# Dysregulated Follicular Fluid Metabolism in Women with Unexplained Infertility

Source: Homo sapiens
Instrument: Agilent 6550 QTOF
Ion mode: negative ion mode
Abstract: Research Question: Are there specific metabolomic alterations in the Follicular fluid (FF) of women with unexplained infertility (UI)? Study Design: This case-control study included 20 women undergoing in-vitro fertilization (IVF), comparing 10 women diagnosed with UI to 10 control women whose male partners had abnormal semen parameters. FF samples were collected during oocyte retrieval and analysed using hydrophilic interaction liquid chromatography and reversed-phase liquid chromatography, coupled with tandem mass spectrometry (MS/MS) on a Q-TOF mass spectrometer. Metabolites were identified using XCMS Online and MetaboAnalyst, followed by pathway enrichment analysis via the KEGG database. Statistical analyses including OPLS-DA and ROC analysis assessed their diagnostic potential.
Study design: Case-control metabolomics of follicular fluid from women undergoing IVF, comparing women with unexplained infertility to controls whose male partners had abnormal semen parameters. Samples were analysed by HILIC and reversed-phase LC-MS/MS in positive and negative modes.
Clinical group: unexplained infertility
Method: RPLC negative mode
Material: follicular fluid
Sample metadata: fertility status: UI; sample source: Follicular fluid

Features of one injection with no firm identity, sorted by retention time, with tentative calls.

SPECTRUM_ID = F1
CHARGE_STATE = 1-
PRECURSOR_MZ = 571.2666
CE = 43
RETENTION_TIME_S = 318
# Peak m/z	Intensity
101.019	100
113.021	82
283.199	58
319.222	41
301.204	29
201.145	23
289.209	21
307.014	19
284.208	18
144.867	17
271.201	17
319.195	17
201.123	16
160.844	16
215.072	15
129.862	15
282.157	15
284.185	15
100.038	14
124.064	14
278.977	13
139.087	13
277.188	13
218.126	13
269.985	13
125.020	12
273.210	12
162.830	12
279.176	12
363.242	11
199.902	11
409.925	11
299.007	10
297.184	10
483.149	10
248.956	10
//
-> No confident match or formula.

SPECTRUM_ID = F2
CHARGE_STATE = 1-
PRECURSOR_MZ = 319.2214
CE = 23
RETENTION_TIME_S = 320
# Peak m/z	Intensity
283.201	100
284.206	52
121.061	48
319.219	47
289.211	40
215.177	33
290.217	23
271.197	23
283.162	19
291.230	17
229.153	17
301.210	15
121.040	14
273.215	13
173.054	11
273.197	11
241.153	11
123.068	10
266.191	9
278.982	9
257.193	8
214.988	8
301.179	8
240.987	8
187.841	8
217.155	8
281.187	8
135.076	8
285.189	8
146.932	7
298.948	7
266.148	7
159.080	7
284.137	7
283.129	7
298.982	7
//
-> Precursor loses H2O to 301.210, CH2O to 289.211, 2 H2O to 283.201, CH2O2 to 273.215.

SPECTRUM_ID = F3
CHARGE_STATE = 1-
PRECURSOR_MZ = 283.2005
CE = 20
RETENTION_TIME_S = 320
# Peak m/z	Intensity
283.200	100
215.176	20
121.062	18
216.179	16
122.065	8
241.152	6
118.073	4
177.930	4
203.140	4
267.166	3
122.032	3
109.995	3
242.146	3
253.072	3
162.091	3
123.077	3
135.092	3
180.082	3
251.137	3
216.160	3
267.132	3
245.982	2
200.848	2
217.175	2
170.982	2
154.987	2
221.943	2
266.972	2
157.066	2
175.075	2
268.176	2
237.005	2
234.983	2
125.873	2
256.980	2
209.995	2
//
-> Unassigned.

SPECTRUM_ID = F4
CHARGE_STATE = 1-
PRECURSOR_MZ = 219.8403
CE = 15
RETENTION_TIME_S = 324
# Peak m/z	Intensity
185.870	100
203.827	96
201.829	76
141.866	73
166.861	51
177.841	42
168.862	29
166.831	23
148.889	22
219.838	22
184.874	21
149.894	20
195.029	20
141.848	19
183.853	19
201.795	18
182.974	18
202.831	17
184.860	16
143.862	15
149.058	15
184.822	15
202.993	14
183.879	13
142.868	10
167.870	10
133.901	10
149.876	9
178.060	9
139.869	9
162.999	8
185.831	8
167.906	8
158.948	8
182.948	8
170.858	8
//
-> Reads as inorganic or metal-containing ion. A better scan would help confirm this. Estimated probability 0.78.

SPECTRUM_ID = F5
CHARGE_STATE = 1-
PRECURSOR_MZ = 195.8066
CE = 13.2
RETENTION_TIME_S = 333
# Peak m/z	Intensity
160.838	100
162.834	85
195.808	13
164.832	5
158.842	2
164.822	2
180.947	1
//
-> Reads as inorganic or metal-containing ion. Estimated probability 0.80.

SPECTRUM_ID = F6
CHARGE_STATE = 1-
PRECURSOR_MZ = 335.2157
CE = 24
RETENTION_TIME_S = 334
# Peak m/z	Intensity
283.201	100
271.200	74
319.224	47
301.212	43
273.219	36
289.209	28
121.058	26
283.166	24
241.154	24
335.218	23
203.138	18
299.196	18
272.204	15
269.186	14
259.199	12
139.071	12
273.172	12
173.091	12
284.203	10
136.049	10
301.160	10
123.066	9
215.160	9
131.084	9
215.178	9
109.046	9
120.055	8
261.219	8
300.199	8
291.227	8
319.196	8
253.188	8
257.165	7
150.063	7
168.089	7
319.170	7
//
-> Precursor loses CH2O2 to 289.209, CH2O2 + H2O to 271.200.

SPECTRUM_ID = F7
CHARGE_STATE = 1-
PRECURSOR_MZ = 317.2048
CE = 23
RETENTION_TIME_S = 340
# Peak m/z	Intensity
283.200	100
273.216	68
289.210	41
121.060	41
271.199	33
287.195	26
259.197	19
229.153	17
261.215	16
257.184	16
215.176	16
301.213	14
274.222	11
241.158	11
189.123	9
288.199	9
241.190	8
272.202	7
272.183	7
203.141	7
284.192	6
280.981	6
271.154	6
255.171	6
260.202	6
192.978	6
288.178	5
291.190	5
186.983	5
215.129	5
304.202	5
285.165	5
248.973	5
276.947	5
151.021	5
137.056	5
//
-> Precursor loses CO to 289.210, CH2O to 287.195, CO2 to 273.216, CH2O2 to 271.199. Formula candidates: C15H29N2O5- (score 0.75, explains 68%). Assuming C15H29N2O5-: fragments: 291.190 C13H27N2O5-, 289.210 C14H29N2O4-, 288.178 C14H26NO5-, 287.195 C14H27N2O4-, 273.216 C14H29N2O3-, 272.183 C14H26NO4-, 271.154 C14H23O5-, 261.215 C13H29N2O3-, 257.184 C13H25N2O3-, 241.190 C13H25N2O2-, 229.153 C11H21N2O3-, 189.123 C8H17N2O3-, 137.056 C3H9N2O4-, 121.060 C3H9N2O3-.

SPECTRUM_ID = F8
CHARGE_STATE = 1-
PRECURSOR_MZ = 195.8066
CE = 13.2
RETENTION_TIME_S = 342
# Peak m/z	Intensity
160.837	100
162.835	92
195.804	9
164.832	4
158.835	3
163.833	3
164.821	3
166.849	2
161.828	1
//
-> Reads as inorganic or metal-containing ion. Estimated probability 0.80.
